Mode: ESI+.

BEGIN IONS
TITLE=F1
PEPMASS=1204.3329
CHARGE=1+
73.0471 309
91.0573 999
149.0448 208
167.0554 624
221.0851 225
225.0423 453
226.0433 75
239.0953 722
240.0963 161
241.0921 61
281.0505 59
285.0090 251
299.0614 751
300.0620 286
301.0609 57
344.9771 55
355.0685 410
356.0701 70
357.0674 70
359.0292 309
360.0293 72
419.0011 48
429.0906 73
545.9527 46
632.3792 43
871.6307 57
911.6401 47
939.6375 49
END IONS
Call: Likely siloxane background ion. Elutes at 4.3 min.

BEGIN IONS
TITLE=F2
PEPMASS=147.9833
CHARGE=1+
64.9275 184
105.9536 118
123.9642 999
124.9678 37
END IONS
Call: Likely inorganic or metal-containing ion. Elutes at 4.3 min.

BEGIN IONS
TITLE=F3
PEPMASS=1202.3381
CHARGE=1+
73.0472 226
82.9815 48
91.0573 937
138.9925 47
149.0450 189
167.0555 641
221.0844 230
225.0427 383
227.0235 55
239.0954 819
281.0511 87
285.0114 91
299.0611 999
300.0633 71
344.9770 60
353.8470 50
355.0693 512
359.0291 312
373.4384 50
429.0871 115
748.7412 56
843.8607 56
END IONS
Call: Likely siloxane background ion. Elutes at 4.3 min.

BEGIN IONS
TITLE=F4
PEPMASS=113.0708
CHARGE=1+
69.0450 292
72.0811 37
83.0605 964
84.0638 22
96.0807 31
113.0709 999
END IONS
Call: Ion C5H9N2O+, likely [M+H]+ of C5H8N2O; structure open. Elutes at 4.3 min.
Peak assignments: m/z 113.0709 C5H9N2O+ precursor; m/z 83.0605 C4H7N2+ (loss of CH2O); m/z 69.0450 C3H5N2+ (loss of C2H4O)

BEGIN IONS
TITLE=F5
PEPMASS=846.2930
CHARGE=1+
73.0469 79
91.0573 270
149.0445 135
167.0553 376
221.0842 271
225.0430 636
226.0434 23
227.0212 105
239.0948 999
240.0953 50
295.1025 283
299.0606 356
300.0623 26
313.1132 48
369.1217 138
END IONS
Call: Likely siloxane background ion. Elutes at 4.4 min.

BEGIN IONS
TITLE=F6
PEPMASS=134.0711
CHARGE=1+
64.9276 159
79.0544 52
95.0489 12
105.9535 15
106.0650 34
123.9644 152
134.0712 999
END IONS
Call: Ion formula C7H8N3+; adduct and structure open. Elutes at 4.4 min.

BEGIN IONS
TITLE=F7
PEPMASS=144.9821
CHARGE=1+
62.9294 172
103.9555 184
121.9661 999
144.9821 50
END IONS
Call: Likely inorganic or metal-containing ion. Elutes at 4.4 min.

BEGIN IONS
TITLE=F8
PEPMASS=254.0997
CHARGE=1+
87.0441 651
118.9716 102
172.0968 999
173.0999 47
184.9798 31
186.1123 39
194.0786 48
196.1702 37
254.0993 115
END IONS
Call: Tentatively 2-[acetyl(2-acetyloxyethyl)amino]ethyl acetate, CC(=O)OCCN(CCOC(C)=O)C(C)=O (C10H17NO5, [M+Na]+). Likely class: Carboxylic acids and derivatives. Elutes at 4.4 min.
Candidates for C10H17NO5 [M+Na]+, with the chance of each: 0.65 2-[acetyl(2-acetyloxyethyl)amino]ethyl acetate, CC(=O)OCCN(CCOC(C)=O)C(C)=O; 0.35 something else
Peak assignments: m/z 254.0993 C10H17NNaO5+ precursor; m/z 194.0786 C8H13NNaO3+ (loss of C2H4O2); m/z 172.0968 C8H14NO3+ (loss of C2H3NaO2); m/z 87.0441 C4H7O2+ (loss of C6H10NNaO3)

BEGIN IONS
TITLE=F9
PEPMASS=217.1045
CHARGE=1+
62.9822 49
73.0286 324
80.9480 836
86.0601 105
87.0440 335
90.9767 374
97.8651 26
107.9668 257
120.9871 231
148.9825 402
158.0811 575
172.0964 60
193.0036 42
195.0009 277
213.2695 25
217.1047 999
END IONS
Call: Unknown. Elutes at 4.4 min.

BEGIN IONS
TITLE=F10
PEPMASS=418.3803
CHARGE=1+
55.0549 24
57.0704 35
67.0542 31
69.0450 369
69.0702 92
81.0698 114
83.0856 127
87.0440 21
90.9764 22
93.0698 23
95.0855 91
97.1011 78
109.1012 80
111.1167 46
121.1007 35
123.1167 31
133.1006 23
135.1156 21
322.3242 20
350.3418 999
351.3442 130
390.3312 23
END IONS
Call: Tentative formulas, best first: C26H48N3O+ (86% of fragment height). Elutes at 4.4 min.

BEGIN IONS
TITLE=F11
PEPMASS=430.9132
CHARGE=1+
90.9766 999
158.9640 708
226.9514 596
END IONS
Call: Likely inorganic or metal-containing ion. Elutes at 4.5 min.

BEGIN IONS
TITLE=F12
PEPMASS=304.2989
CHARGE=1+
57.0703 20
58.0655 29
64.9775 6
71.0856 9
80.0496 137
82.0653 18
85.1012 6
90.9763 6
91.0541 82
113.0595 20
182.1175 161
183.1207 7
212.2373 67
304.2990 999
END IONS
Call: Ion formula C21H38N+; adduct and structure open. Elutes at 4.5 min.
Peak assignments: m/z 304.2990 C21H38N+ precursor; m/z 212.2373 C14H30N+ (loss of C7H8); m/z 91.0541 C7H7+; m/z 82.0653 C5H8N+; m/z 80.0496 C5H6N+; m/z 71.0856 C5H11+; m/z 58.0655 C3H8N+; m/z 57.0703 C4H9+

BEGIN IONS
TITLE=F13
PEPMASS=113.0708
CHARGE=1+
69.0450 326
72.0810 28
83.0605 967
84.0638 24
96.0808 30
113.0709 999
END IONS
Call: Ion C5H9N2O+, likely [M+H]+ of C5H8N2O; structure open. Elutes at 4.5 min.
Peak assignments: m/z 113.0709 C5H9N2O+ precursor; m/z 83.0605 C4H7N2+ (loss of CH2O); m/z 69.0450 C3H5N2+ (loss of C2H4O)

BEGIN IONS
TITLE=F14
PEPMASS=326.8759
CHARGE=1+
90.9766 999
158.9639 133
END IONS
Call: Likely salt cluster ion: C2H6O6Cl2Na4K+. Elutes at 4.5 min.

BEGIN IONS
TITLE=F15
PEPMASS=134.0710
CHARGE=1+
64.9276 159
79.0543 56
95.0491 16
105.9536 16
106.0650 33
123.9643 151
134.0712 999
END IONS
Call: Ion formula C7H8N3+; adduct and structure open. Elutes at 4.5 min.

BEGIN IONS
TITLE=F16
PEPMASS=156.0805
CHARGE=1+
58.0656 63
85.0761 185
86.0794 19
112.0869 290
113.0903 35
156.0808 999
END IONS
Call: No confident match or formula. Elutes at 4.6 min.

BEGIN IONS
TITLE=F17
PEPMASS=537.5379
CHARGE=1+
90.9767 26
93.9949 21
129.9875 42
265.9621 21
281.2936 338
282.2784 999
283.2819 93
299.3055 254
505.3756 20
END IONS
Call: [M+H]+ of C34H68N2O2; a weak lead is N-[2-(hexadecanoylamino)ethyl]hexadecanamide, CCCCCCCCCCCCCCCC(=O)NCCNC(=O)CCCCCCCCCCCCCCC or something close to it. Elutes at 4.6 min.
Candidates for C34H68N2O2 [M+H]+, with the chance of each: 0.48 N-[2-(hexadecanoylamino)ethyl]hexadecanamide, CCCCCCCCCCCCCCCC(=O)NCCNC(=O)CCCCCCCCCCCCCCC; 0.52 something else
Peak assignments: m/z 299.3055 C18H39N2O+; m/z 282.2784 C18H36NO+; m/z 281.2936 C18H37N2+

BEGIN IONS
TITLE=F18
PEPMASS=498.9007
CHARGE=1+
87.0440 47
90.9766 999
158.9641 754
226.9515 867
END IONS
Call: Likely salt cluster ion: C7H3O10F6Na6+. Elutes at 4.6 min.

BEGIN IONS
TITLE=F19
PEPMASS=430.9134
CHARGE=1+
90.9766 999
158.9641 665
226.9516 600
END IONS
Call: Likely inorganic or metal-containing ion. Elutes at 4.6 min.

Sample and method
Acquired on: Q Exactive
Study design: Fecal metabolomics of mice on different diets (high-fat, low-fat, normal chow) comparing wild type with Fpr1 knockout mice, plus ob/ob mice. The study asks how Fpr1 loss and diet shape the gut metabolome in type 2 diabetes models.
Sample metadata: run type: blank
Title: SEED - Fpr1
